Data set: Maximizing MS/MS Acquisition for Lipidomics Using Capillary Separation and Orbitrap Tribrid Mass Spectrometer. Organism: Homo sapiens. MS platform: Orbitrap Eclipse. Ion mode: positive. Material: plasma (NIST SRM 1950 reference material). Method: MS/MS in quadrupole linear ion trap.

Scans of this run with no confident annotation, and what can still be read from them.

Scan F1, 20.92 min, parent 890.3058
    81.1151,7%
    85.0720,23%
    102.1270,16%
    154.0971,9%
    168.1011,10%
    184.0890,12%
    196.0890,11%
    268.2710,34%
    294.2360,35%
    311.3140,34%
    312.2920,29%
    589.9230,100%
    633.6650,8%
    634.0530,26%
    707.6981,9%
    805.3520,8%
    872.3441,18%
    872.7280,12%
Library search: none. Formula: undetermined.

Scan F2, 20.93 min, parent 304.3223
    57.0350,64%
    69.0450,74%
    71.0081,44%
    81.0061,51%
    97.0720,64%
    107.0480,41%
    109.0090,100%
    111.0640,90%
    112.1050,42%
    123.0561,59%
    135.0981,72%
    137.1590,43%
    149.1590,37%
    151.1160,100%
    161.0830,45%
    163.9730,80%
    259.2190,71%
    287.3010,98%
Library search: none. Formula: undetermined.

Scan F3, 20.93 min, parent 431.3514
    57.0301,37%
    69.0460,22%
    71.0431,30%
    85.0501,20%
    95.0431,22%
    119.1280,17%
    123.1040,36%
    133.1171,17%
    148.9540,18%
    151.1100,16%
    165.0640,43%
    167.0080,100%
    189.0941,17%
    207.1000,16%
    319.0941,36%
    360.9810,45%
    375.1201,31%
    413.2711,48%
Ion formula probably C28H47O3+. This scan alone may not settle the call. Much of the strong signal is not assigned to this ion.

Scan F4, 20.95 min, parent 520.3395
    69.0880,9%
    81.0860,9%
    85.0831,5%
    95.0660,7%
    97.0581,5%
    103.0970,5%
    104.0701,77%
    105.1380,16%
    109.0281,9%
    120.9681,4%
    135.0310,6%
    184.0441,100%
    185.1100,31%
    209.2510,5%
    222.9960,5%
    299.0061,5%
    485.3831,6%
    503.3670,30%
Fragments: 120.9681 C2H2O4P+, 109.0281 C6H5O2+, 104.0701 C4H10NO2+. Ion formula probably C26H51NO7P+.

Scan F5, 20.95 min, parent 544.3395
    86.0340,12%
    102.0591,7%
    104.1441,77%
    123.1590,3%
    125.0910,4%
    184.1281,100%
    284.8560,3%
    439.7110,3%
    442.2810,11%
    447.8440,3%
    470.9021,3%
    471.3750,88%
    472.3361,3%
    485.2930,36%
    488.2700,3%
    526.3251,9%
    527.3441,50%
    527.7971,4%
The ion is C28H51NO7P+. This scan alone may not settle the call. Much of the strong signal is not assigned to this ion.

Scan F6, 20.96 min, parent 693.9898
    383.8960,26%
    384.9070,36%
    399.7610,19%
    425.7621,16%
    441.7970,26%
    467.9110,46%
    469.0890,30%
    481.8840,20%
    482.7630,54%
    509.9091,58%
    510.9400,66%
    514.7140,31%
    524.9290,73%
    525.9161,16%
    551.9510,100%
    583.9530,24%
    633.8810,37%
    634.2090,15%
Likely inorganic or metal-containing ion. (p = 0.65)

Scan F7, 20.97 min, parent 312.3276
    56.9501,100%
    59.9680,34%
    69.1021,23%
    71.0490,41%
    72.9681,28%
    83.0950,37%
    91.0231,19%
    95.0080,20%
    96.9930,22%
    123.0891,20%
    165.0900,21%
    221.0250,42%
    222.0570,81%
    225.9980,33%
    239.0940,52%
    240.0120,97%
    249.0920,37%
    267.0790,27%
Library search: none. Formula: undetermined.

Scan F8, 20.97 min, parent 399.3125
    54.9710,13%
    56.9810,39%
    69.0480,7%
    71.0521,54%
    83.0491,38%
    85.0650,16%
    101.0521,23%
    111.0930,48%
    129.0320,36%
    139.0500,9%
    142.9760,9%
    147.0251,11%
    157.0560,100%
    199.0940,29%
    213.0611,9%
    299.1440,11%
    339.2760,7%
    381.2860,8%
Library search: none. Formula: undetermined.

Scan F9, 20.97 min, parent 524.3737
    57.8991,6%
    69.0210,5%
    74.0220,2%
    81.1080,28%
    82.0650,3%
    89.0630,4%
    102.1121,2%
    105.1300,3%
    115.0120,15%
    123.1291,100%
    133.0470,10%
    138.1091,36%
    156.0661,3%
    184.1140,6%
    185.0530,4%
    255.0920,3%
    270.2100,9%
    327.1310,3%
Ion formula probably C26H55NO7P+. This scan alone may not settle the call. Much of the strong signal is not assigned to this ion.

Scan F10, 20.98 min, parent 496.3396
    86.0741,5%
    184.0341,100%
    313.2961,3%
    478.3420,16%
Ion formula probably C24H51NO7P+. This scan alone may not settle the call. Much of the strong signal is not assigned to this ion.

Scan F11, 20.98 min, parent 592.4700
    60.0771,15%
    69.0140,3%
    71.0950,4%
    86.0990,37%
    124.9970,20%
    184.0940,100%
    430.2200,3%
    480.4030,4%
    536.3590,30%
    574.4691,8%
The ion is C32H67NO6P+. This scan alone may not settle the call.

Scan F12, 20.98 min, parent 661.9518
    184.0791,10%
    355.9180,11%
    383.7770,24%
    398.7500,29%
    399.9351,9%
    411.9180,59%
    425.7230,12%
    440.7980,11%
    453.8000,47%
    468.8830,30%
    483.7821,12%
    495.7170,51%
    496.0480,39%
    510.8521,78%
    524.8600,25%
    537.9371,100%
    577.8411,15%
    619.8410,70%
Likely inorganic or metal-containing ion. (p = 0.65)

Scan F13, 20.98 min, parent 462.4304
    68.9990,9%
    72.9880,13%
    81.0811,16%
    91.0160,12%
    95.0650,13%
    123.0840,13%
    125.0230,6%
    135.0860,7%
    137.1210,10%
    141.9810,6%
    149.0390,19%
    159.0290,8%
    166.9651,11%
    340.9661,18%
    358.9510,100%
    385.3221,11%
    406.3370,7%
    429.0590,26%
Ion formula probably C30H56NO2+. This scan alone may not settle the call. Much of the strong signal is not assigned to this ion.

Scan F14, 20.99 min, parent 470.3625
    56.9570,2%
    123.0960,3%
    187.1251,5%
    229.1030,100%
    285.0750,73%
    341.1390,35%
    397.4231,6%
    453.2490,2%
The ion is C30H48NO3+. This scan alone may not settle the call.

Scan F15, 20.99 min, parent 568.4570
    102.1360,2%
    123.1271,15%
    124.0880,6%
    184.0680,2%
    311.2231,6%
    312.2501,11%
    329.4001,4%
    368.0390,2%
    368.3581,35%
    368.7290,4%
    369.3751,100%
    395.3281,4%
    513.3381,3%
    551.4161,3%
Ion formula probably C33H62NO6+. This scan alone may not settle the call.
